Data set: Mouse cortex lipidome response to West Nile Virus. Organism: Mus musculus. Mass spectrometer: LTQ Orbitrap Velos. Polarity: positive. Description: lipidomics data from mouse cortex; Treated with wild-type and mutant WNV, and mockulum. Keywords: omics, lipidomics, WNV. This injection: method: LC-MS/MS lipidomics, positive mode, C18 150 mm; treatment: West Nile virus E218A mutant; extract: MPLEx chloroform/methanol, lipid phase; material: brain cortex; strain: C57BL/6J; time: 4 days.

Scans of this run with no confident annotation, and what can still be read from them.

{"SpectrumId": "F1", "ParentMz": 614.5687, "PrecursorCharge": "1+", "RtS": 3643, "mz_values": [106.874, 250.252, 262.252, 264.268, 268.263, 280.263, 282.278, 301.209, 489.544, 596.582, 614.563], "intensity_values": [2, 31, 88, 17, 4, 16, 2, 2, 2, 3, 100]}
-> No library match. Tentative formulas, best first: C37H76NO5+, score 0.73.

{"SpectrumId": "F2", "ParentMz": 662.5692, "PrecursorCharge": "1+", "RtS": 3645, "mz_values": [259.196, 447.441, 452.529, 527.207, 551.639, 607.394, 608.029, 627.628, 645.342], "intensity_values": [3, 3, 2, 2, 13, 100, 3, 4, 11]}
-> Best ion formula, uncertain: C41H76NO5+. This scan alone may not settle the call. Some main peaks are unassigned, so the spectrum may be mixed.

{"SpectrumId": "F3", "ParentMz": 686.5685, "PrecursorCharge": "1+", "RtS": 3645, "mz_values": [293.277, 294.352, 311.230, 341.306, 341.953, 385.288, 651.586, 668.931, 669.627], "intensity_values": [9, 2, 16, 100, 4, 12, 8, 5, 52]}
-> Best ion formula, uncertain: C43H76NO5+.

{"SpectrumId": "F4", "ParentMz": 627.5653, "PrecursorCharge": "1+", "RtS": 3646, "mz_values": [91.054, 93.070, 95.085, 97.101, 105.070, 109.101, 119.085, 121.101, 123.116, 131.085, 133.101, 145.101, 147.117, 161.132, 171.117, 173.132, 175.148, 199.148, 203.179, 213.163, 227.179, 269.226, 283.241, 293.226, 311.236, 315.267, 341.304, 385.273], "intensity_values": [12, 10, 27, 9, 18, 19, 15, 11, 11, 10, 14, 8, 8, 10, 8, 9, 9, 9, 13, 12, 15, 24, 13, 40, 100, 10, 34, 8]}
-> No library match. No confident formula. Low-mass fragments fit 109.101 C8H13+, 105.070 C8H9+, 95.085 C7H11+.

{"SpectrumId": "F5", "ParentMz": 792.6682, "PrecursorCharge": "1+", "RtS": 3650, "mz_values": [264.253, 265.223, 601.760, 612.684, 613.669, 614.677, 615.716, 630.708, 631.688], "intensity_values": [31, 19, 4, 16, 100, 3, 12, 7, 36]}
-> The ion is C48H90NO7+. This scan alone may not settle the call. Some main peaks are unassigned, so the spectrum may be mixed.

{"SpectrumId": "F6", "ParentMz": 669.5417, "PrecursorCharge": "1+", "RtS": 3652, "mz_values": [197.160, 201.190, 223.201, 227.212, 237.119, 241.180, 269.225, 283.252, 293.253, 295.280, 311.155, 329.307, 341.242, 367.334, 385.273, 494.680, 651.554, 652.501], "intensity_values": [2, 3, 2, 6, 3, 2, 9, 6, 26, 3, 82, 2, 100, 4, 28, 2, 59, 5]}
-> The ion is C43H73O5+. This scan alone may not settle the call. Some main peaks are unassigned, so the spectrum may be mixed.

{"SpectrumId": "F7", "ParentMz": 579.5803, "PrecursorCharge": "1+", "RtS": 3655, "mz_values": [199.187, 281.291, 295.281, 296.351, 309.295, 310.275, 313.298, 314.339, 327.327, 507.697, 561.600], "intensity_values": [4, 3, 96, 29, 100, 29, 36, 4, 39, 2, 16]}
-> The ion is C37H75N2O2+. This scan alone may not settle the call. Some main peaks are unassigned, so the spectrum may be mixed.

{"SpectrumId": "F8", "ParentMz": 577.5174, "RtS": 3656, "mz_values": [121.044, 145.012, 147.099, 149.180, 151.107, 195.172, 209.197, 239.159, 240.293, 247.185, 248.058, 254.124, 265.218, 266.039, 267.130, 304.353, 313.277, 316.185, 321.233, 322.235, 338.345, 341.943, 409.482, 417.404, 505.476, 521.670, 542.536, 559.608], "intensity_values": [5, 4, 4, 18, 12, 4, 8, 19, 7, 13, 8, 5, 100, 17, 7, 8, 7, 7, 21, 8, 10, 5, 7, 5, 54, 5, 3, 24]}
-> Best ion formula, uncertain: C37H69O4+. This scan alone may not settle the call.

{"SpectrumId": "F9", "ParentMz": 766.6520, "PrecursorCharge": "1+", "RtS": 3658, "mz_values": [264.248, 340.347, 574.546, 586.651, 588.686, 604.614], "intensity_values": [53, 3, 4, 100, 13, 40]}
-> The ion is C46H88NO7+. This scan alone may not settle the call.

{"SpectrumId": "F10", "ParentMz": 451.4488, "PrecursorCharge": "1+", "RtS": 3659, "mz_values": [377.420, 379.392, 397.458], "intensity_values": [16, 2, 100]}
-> Best ion formula, uncertain: C30H59O2+. Another ion of the same compound would help confirm this. Some main peaks are unassigned, so the spectrum may be mixed.

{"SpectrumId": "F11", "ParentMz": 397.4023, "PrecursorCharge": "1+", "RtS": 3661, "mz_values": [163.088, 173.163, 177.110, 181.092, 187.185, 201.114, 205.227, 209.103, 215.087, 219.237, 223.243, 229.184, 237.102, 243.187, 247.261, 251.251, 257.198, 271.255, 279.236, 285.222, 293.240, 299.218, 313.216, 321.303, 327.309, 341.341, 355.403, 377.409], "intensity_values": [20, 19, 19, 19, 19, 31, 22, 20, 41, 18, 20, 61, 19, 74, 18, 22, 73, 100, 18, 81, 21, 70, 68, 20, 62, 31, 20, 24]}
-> Best ion formula, uncertain: C26H53O2+. Some main peaks are unassigned, so the spectrum may be mixed.

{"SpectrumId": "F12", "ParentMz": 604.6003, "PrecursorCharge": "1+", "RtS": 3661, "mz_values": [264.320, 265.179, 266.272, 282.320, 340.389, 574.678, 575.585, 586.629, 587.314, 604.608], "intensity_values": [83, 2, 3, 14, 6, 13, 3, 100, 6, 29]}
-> Best ion formula, uncertain: C40H78NO2+. This scan alone may not settle the call. Some main peaks are unassigned, so the spectrum may be mixed.

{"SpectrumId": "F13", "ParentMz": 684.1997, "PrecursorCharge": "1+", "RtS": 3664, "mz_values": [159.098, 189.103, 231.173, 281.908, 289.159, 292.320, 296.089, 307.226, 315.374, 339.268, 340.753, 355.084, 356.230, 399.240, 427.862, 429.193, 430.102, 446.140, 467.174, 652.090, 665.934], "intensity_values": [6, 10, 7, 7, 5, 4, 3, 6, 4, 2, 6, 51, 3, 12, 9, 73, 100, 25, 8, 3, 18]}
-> Likely siloxane background ion. This scan alone may not settle the call.

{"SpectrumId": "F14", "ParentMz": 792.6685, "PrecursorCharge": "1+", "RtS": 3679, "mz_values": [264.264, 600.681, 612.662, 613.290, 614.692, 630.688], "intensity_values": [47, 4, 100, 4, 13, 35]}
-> The ion is C48H90NO7+. This scan alone may not settle the call.

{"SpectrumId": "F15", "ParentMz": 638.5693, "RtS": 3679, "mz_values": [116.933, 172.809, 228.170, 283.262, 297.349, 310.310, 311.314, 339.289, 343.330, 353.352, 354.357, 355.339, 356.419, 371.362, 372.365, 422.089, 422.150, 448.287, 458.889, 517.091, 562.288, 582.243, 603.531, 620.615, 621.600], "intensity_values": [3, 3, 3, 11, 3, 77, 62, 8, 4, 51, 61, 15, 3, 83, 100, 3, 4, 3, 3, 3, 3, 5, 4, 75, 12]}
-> Best ion formula, uncertain: C39H76NO5+.

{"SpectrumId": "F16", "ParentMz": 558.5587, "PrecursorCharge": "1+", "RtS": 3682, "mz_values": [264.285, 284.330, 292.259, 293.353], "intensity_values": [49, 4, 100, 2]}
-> The ion is C38H72NO+. This scan alone may not settle the call. Some main peaks are unassigned, so the spectrum may be mixed.

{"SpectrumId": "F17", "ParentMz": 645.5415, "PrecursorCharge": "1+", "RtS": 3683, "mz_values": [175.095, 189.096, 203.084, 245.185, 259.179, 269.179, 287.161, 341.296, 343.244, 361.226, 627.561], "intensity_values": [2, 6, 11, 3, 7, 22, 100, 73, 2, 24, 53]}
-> Best ion formula, uncertain: C41H73O5+. This scan alone may not settle the call. Some main peaks are unassigned, so the spectrum may be mixed.

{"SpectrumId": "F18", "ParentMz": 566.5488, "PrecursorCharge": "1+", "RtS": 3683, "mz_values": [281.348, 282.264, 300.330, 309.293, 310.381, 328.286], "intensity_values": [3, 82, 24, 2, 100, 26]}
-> The ion is C36H72NO3+. This scan alone may not settle the call. Some main peaks are unassigned, so the spectrum may be mixed.

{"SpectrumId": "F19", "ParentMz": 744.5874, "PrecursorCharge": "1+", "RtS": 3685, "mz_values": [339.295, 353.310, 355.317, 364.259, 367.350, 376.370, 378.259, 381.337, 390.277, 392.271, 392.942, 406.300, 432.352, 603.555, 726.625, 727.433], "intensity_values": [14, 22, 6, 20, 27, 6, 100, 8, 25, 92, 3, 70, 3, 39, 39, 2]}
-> Best ion formula, uncertain: C42H83NO7P+. Likely class: Glycerophospholipids.
